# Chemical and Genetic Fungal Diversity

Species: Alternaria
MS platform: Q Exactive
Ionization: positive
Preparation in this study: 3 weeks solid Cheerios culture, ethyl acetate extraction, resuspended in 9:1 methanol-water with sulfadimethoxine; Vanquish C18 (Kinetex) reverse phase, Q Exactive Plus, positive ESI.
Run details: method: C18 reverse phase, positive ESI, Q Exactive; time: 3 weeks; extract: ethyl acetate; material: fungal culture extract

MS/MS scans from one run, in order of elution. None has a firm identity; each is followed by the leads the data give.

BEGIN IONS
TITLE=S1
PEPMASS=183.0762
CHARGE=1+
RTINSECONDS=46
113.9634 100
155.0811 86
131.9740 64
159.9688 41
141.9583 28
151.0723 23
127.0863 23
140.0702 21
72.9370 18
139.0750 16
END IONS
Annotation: Best ion formula, uncertain: C8H11N2O3+. Some main peaks are unassigned, so the spectrum may be mixed.

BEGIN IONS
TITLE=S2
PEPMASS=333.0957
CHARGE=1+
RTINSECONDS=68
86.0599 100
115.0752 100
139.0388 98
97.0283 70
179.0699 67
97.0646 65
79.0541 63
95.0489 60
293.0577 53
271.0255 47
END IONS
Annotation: Small ions: 139.0388 C7H7O3+, 115.0752 C6H11O2+, 97.0646 C6H9O+, 97.0283 C5H5O2+, 95.0489 C6H7O+, 86.0599 C4H8NO+, 79.0541 C6H7+.

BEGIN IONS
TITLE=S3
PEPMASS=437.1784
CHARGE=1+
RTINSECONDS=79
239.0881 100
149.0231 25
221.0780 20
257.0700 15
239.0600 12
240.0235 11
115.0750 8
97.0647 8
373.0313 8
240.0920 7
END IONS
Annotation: Small ions: 115.0750 C6H11O2+, 97.0647 C6H9O+.

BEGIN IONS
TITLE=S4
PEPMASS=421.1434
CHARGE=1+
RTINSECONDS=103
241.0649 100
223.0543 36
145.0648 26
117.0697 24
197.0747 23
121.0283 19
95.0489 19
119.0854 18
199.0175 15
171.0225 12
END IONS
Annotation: Candidate ion formulas, none certain: C28H21O4+ (score 0.24, explains 80%). Small ions: 119.0854 C9H11+, 117.0697 C9H9+, 95.0489 C6H7O+.

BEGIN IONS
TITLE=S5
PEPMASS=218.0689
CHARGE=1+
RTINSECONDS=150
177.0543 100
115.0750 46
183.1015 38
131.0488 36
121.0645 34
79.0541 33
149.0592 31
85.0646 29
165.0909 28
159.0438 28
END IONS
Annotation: Small ions: 115.0750 C6H11O2+, 85.0646 C5H9O+, 79.0541 C6H7+.

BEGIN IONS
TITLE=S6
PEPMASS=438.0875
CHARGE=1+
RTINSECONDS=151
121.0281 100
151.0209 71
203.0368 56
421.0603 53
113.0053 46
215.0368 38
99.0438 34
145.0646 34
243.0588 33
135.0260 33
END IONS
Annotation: Candidate ion formulas, none certain: C19H21ClN3O5S+ (score 0.56, explains 100%); C16H24NO9S2+ (score 0.40, explains 95%). Assuming C19H21ClN3O5S+: fragments: 421.0603 C19H18ClN2O5S+, 243.0588 C13H11N2OS+, 151.0209 C8H7OS+, 145.0646 C10H9O+, 135.0260 C8H7S+, 121.0281 C7H5O2+, 113.0053 C5H5OS+, 99.0438 C5H7O2+. Mass differences fit NH3 to 421.0603.

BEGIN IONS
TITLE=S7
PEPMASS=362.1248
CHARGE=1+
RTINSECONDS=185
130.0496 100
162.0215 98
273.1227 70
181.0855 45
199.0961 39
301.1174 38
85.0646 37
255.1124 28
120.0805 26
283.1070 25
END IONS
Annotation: Small ions: 130.0496 C5H8NO3+, 120.0805 C8H10N+, 85.0646 C5H9O+.

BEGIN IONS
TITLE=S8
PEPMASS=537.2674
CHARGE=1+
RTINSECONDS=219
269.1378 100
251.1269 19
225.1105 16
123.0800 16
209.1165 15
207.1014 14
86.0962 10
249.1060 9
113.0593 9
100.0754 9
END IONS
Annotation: The ion at 269.1378 would be the monomer if this is a proton-bound dimer. Small ions: 123.0800 C8H11O+, 113.0593 C6H9O2+, 100.0754 C5H10NO+, 86.0962 C5H12N+.
